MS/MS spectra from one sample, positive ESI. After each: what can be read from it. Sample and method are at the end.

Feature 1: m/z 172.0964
70.0651 1
72.0443 1
85.0284 9 C4H5O2+ (loss of C4H9NO)
86.0600 2
88.0756 44 C4H10NO+ (loss of C4H4O2)
89.0708 2
90.0742 1
100.0756 2 C5H10NO+ (loss of C3H4O2)
112.9656 1
115.9698 2
129.9854 3
144.0011 3
153.9668 1
154.0334 3
156.0011 2
157.9892 1
158.0167 50
172.0966 100 precursor
The ion is C8H14NO3+. Possibly formed in the source. Estimated probability 0.93. RT 134 s.

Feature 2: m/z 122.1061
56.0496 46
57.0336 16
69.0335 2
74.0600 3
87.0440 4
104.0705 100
Unassigned. RT 121 s.

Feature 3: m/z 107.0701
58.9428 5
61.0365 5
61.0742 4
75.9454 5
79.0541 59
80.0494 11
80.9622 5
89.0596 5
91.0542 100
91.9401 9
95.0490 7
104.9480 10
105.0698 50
Ion formula probably C4H11O3+. This spectrum alone may not be enough to confirm it. RT 119 s.

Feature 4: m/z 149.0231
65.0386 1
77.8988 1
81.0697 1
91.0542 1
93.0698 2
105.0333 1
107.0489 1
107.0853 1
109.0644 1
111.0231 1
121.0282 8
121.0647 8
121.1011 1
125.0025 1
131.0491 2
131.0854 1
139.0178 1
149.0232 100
The ion is C8H5O3+. This scan alone may not settle the call. RT 126 s.

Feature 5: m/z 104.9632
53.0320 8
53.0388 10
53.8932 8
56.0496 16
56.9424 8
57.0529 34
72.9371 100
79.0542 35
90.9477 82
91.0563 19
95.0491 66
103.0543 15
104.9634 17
Reads as iron adduct ion (FeCH5O2+). Estimated probability 0.97. RT 120 s.

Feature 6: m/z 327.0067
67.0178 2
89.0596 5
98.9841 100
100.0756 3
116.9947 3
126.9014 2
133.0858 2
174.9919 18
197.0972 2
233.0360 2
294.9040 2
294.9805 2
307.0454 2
Ion formula probably C9H19Cl3O4P+. This scan alone may not settle the call. Estimated probability 0.79. RT 120 s.
Possible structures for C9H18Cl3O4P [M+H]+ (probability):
  Tris(1-chloro-2-propyl)phosphate, CC(CCl)OP(=O)(OC(C)CCl)OC(C)CCl (25%)
  Tris(2-chloropropyl) phosphate, CC(Cl)COP(=O)(OCC(C)Cl)OCC(C)Cl (3%)
  none of these (72%)

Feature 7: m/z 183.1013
89.0597 27 C4H9O2+ (loss of C6H6O)
93.0699 24 C7H9+ (loss of C3H6O3)
95.0492 10 C6H7O+ (loss of C4H8O2)
95.0854 11 C7H11+ (loss of C3H4O3)
98.9841 54
104.9633 14
105.0334 13 C7H5O+ (loss of C3H10O2)
109.1011 6 C8H13+ (loss of C2H2O3)
121.0647 100 C8H9O+ (loss of C2H6O2)
122.9740 8
123.0804 8 C8H11O+ (loss of C2H4O2)
123.1167 10
127.0154 48
132.9582 7
150.9688 19
155.0466 17
165.0909 15 C10H13O2+ (loss of H2O)
183.1016 16 precursor
C10H15O3+; most likely C10H14O3 as [M+H]+. No structure assigned. Estimated probability 0.85. RT 121 s.
Possible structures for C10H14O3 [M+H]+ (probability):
  2-(2-phenoxyethoxy)ethanol, OCCOCCOc1ccccc1 (23%)
  none of these (77%)

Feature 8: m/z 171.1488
57.0700 6 C4H9+ (loss of C5H10N2O)
69.0698 3 C5H9+ (loss of C4H10N2O)
72.0443 16 C3H6NO+ (loss of C6H13N)
73.0283 4
83.0854 6 C6H11+ (loss of C3H8N2O)
87.0440 4
89.0709 40 C3H9N2O+ (loss of C6H10)
107.0854 2 C8H11+ (loss of CH8N2O)
114.9708 2
115.0389 3
125.0960 3 C8H13O+ (loss of CH6N2)
128.9863 3
143.0020 5
153.0406 2
153.0908 5
153.1276 3
157.0177 49
171.1489 100 precursor
Ion formula probably C9H19N2O+. Estimated probability 0.81. RT 131 s.

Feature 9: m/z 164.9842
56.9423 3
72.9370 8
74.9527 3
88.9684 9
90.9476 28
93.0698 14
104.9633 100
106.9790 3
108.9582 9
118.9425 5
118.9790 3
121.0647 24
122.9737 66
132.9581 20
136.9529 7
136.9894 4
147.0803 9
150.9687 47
Reads as iron adduct ion (FeC3H9O4+). Estimated probability 0.97. RT 139 s.

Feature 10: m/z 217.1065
55.0543 3
83.0490 6 C5H7O+ (loss of C5H10O4)
83.0854 4
85.0646 3
89.0232 3
89.0596 15 C4H9O2+ (loss of C6H8O3)
101.0596 7 C5H9O2+ (loss of C5H8O3)
102.0548 4
111.0439 44 C6H7O2+ (loss of C4H10O3)
127.0754 2
129.0545 17 C6H9O3+ (loss of C4H8O2)
155.0701 100 C8H11O3+ (loss of C2H6O2)
173.0806 81 C8H13O4+ (loss of C2H4O)
188.9246 6
189.0867 6
199.0963 13 C10H15O4+ (loss of H2O)
202.9399 3
217.1064 86 precursor
Tentatively Lactone G (AA-DEG), O=C1CCCCC(=O)OCCOCCO1 or a related isomer (C10H16O5, [M+H]+). Estimated probability 0.61. RT 131 s.
Possible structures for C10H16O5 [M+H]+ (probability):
  Lactone G (AA-DEG), O=C1CCCCC(=O)OCCOCCO1 (47%)
  none of these (53%)

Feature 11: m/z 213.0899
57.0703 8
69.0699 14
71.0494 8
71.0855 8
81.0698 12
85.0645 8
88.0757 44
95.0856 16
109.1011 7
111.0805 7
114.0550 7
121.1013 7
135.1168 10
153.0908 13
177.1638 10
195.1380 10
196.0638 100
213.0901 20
Ranked ion formulas (unconfirmed): C6H17N2O4S+ (score 0.70, explains 54%). If right, neutral C6H16N2O4S, [M+H]+. Under C6H17N2O4S+: fragments: 196.0638 C6H14NO4S+, 114.0550 C5H8NO2+, 88.0757 C4H10NO+, 85.0645 C5H9O+, 81.0698 C6H9+, 71.0855 C5H11+, 71.0494 C4H7O+, 69.0699 C5H9+, 57.0703 C4H9+. Precursor loses NH3 to 196.0638. RT 125 s.

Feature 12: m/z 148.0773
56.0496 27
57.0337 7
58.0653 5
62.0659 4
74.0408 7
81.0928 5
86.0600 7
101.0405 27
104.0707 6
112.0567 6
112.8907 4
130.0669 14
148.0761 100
Precursor loses H2O to 130.0669, 2 H2O to 112.0567. Fragments with one fitting formula: 86.0600 C4H8NO+, 58.0653 C3H8N+, 57.0337 C3H5O+, 56.0496 C3H6N+. RT 120 s.

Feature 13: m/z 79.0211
61.0107 19 C2H5S+ (loss of H2O)
62.0186 4
62.9900 2
63.9978 54
79.0211 100 precursor
C2H6OS, seen as [M+H]+; assigned to Dimethyl sulfoxide, C[S+](C)[O-]. Estimated probability 0.90. RT 130 s.
Possible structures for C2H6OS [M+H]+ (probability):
  Dimethyl sulfoxide, C[S+](C)[O-] (90%)
  none of these (10%)

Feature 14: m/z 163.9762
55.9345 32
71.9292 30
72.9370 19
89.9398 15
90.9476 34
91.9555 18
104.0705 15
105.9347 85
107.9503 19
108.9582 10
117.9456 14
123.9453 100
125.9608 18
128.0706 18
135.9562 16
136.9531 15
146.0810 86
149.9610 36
Likely inorganic or metal-containing ion. Estimated probability 0.80. RT 136 s.

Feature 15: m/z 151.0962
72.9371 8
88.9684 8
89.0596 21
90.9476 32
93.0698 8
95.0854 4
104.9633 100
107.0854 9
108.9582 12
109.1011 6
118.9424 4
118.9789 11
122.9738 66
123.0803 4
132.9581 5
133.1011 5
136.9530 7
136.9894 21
C6H15O4+; most likely C6H14O4 as [M+H]+. No structure assigned. Much of the strong signal is not assigned to this ion. RT 134 s.

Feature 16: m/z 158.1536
57.0700 5 C4H9+ (loss of C5H11NO)
88.0757 2 C4H10NO+ (loss of C5H10)
91.8706 1
95.0491 6
98.0600 2
100.0756 32 C5H10NO+ (loss of C4H10)
101.0407 1
102.0914 18 C5H12NO+ (loss of C4H8)
112.0757 1
112.9657 4
113.0598 1
115.9700 1
126.0914 1
128.0705 9
129.9857 2
141.0004 8
144.0011 5
158.1539 100 precursor
Ion formula probably C9H20NO+. Estimated probability 0.66. RT 119 s.

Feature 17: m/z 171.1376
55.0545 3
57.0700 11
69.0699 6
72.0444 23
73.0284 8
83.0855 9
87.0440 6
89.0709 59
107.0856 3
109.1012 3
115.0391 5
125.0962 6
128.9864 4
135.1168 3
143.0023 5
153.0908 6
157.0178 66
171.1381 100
C10H19O2+; most likely C10H18O2 as [M+H]+. No structure assigned. RT 127 s.

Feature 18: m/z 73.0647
53.0024 6
53.0388 6
55.0179 2
55.0544 100 C4H7+ (loss of H2O)
58.0415 4
63.0651 2
68.0801 2
73.0647 86 precursor
C4H9O+; most likely C4H8O as [M+H]+. No structure assigned. Estimated probability 0.94. RT 134 s.
Possible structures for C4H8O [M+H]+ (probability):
  Tetrahydrofuran, C1CCOC1 (25%)
  Butanone, CCC(C)=O (8%)
  2-methylpropanal, CC(C)C=O (6%)
  Cyclobutanol, OC1CCC1 (3%)
  none of these (58%)

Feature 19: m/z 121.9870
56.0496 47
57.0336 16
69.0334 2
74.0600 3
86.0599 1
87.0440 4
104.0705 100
Not annotated. RT 137 s.

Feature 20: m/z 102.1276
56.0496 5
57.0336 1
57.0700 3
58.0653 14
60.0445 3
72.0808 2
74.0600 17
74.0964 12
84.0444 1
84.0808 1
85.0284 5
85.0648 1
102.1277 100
The ion is C6H16N+. RT 121 s.

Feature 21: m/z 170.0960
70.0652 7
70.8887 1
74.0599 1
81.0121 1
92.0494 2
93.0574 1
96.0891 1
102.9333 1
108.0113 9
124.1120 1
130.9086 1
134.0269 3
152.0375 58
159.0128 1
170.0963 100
Reads as calcium adduct ion (CaC6H16N3+). Estimated probability 0.72. RT 123 s.

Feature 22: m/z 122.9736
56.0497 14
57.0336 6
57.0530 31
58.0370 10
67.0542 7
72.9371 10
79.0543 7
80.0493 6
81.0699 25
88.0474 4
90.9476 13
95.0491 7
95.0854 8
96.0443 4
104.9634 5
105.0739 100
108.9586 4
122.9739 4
Precursor loses CH4O to 90.9476. RT 123 s.

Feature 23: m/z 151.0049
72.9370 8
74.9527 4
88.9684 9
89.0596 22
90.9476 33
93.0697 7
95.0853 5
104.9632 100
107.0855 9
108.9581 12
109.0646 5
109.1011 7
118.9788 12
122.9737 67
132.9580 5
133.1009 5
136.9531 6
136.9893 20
Likely inorganic or metal-containing ion. Estimated probability 0.80. RT 131 s.

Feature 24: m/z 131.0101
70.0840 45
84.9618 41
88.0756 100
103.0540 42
Ion formula probably C6H4NaO2+. RT 132 s.

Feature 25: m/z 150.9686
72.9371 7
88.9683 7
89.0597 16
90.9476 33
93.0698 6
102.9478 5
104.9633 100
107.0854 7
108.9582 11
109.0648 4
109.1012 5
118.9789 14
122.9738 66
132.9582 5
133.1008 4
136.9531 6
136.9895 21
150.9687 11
Likely inorganic or metal-containing ion. Estimated probability 0.80. RT 119 s.

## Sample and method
Instrument: Q Exactive HF
Study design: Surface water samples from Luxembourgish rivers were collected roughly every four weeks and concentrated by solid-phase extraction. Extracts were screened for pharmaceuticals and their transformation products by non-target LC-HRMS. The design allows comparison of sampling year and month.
Method: LC-HRMS Q Exactive HF, positive mode
Setting: river, Luxembourg monitoring
Material: river surface water
Extract: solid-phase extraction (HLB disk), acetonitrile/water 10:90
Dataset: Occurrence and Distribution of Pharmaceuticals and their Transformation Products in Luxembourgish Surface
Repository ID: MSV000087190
